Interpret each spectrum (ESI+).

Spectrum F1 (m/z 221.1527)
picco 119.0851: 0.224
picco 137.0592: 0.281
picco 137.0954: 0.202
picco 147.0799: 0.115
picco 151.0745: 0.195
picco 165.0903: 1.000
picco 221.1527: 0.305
[M+H]+ of C14H20O2; best candidate, uncertain: 2,6-Di-tert-butyl-1,4-benzoquinone, CC(C)(C)C1=CC(=O)C=C(C(C)(C)C)C1=O. (p = 0.63). Eluted at 10.2 min.
Possible structures for C14H20O2 [M+H]+ (probability): 2,6-Di-tert-butyl-1,4-benzoquinone, CC(C)(C)C1=CC(=O)C=C(C(C)(C)C)C1=O, p=63% | CC(C)(C)C1=CC(=O)C(C(C)(C)C)=CC1=O, p=7% | 2,2,5,7,8-Pentamethyl-6-chromanol, Cc1c(C)c2c(c(C)c1O)CCC(C)(C)O2, p=6% | 2,6-di(butan-2-yl)cyclohexa-2,5-diene-1,4-dione, CCC(C)C1=CC(=O)C=C(C(C)CC)C1=O, p=4% | not listed, p=20%
Assigned peaks: 221.1527 C14H21O2+ precursor | 165.0903 C10H13O2+ (loss of C4H8) | 151.0745 C9H11O2+ (loss of C5H10) | 147.0799 C10H11O+ (loss of C4H10O) | 137.0954 C9H13O+ (loss of C5H8O) | 137.0592 C8H9O2+ (loss of C6H12) | 119.0851 C9H11+

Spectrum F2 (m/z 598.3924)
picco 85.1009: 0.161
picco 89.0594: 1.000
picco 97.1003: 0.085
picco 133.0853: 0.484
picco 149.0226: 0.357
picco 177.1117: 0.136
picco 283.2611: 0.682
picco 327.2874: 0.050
Best ion formula, uncertain: C32H56NO9+. (p = 0.64). Eluted at 11.5 min.
Assigned peaks: 327.2874 C20H39O3+ | 283.2611 C18H35O2+ | 149.0226 C8H5O3+ | 97.1003 C7H13+ | 85.1009 C6H13+

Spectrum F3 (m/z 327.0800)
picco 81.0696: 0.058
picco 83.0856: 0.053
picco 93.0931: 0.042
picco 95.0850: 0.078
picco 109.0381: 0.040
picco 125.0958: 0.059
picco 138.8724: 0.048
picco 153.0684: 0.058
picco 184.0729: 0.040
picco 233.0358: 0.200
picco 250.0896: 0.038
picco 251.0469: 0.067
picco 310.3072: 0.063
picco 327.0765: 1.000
Low-mass fragments fit 125.0958 C8H13O+, 95.0850 C7H11+, 83.0856 C6H11+, 81.0696 C6H9+. No confident formula. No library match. Eluted at 10.2 min.

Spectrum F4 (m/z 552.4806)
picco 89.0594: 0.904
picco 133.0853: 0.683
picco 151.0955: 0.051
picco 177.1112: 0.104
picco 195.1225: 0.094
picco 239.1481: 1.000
Best ion formula, uncertain: C30H66NO7+. (p = 0.58). Eluted at 11.9 min.
Possible structures for C30H62O7 [M+NH4]+ (probability): CCCCCCCCCCCCCCCCCCOCCOCCOCCOCCOCCOCCO, p=25% | CCCCCCCCCCCCCCCCCCC(O)COCCOCCOCCOCCOCCO, p=16% | not listed, p=59%
Assigned peaks: 239.1481 C10H23O6+ | 195.1225 C8H19O5+ | 151.0955 C6H15O4+

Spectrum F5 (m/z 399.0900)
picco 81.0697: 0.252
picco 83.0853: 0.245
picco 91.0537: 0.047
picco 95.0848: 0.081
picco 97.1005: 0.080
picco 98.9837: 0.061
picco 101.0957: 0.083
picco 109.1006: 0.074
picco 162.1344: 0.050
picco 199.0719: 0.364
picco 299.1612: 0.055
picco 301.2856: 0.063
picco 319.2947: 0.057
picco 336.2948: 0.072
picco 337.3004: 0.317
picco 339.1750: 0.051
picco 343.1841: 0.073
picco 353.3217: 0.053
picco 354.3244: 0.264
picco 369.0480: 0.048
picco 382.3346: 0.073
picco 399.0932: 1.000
Low-mass fragments fit 109.1006 C8H13+, 101.0957 C6H13O+, 97.1005 C7H13+, 95.0848 C7H11+, 91.0537 C7H7+, 83.0853 C6H11+, 81.0697 C6H9+. No confident formula. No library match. Eluted at 11.0 min.

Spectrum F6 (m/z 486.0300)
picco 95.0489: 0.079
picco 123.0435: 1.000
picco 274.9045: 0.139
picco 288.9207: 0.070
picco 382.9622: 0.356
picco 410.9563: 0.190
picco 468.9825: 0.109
Low-mass fragments fit 123.0435 C7H7O2+, 95.0489 C6H7O+. No confident formula. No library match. Eluted at 10.6 min.

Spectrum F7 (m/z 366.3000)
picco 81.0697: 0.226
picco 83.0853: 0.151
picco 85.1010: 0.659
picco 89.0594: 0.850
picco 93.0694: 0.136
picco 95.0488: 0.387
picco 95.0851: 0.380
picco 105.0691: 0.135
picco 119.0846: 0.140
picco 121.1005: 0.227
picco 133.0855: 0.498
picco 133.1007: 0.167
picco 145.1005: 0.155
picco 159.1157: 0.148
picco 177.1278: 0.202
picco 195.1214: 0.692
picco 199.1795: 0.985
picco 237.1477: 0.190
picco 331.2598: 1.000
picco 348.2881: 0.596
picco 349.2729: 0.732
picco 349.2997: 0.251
Ion formula C22H40NO3+; adduct and structure open. (p = 1.00). Eluted at 10.4 min.
Assigned peaks: 349.2729 C22H37O3+ (loss of NH3) | 348.2881 C22H38NO2+ (loss of H2O) | 237.1477 C14H21O3+ | 159.1157 C12H15+ | 145.1005 C11H13+ | 133.1007 C10H13+ | 121.1005 C9H13+ | 119.0846 C9H11+ | 105.0691 C8H9+ | 95.0851 C7H11+ | 95.0488 C6H7O+ | 93.0694 C7H9+ | 85.1010 C6H13+ | 83.0853 C6H11+ | 81.0697 C6H9+

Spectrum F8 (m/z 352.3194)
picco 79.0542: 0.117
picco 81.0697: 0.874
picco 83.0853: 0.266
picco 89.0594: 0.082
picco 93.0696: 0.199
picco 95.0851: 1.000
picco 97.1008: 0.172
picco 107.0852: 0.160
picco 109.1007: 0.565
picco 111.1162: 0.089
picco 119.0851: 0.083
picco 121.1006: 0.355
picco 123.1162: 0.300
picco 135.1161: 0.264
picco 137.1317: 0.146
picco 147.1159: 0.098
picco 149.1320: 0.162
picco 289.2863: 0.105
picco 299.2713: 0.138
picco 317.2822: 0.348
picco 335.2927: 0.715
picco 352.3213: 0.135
Ion C22H42NO2+, likely [M+NH4]+ of C22H38O2; structure open. (p = 0.77). Eluted at 11.1 min.
Assigned peaks: 352.3213 C22H42NO2+ precursor | 335.2927 C22H39O2+ (loss of NH3) | 317.2822 C22H37O+ (loss of H2O + NH3) | 299.2713 C22H35+ (loss of 2 H2O + NH3) | 149.1320 C11H17+ | 147.1159 C11H15+ | 137.1317 C10H17+ | 135.1161 C10H15+ | 123.1162 C9H15+ | 121.1006 C9H13+ | 119.0851 C9H11+ | 111.1162 C8H15+ | 109.1007 C8H13+ | 107.0852 C8H11+ | 97.1008 C7H13+ | 95.0851 C7H11+ | 93.0696 C7H9+ | 83.0853 C6H11+ | 81.0697 C6H9+ | 79.0542 C6H7+

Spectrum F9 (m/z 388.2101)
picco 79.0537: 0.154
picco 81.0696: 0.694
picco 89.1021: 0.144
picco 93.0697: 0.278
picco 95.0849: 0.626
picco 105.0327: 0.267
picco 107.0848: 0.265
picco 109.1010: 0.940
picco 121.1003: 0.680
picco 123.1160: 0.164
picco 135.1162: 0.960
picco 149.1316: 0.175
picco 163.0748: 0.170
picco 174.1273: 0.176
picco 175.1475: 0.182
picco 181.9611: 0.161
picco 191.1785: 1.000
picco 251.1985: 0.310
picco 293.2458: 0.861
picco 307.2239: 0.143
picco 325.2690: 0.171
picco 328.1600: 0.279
Best ion formula, uncertain: C22H30NO5+. (p = 0.84). Eluted at 10.5 min.
Assigned peaks: 251.1985 C16H27O2+ | 191.1785 C14H23+ | 175.1475 C13H19+ | 174.1273 C12H16N+ | 163.0748 C10H11O2+ | 149.1316 C11H17+ | 135.1162 C10H15+ | 123.1160 C9H15+ | 121.1003 C9H13+ | 109.1010 C8H13+ | 107.0848 C8H11+ | 105.0327 C7H5O+ | 95.0849 C7H11+ | 93.0697 C7H9+ | 81.0696 C6H9+ | 79.0537 C6H7+

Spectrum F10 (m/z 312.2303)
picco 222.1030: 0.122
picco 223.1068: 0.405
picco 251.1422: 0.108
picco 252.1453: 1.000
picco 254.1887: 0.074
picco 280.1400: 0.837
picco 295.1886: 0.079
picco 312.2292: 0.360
Best ion formula, uncertain: C21H30NO+. This ion alone may not settle the call. Some main peaks are unassigned, so the spectrum may be mixed. Eluted at 10.6 min.

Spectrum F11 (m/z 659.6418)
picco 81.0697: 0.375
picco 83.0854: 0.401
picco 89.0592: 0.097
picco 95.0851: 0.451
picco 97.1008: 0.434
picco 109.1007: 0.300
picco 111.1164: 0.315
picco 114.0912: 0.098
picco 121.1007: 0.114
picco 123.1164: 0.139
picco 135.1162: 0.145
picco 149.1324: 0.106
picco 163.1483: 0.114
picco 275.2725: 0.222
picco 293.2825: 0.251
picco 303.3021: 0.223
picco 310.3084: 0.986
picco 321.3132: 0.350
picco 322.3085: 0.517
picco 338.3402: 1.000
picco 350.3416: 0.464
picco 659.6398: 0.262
Best ion formula, uncertain: C43H83N2O2+. (p = 0.51). Eluted at 12.7 min.
Assigned peaks: 659.6398 C43H83N2O2+ precursor | 338.3402 C22H44NO+ | 322.3085 C21H40NO+ | 321.3132 C22H41O+ | 310.3084 C20H40NO+ | 293.2825 C20H37O+ | 275.2725 C20H35+ | 163.1483 C12H19+ | 149.1324 C11H17+ | 135.1162 C10H15+ | 123.1164 C9H15+ | 121.1007 C9H13+ | 114.0912 C6H12NO+ | 111.1164 C8H15+ | 109.1007 C8H13+ | 97.1008 C7H13+ | 95.0851 C7H11+ | 83.0854 C6H11+ | 81.0697 C6H9+

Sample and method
Source given for the study: environmental samples
Instrument: Q Exactive
Setting: Amazon rain-forest soil
Method: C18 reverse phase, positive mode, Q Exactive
Extract: solid phase extraction (PPL), methanol
Material: soil dissolved organic matter
Title: Soil DOM
Repository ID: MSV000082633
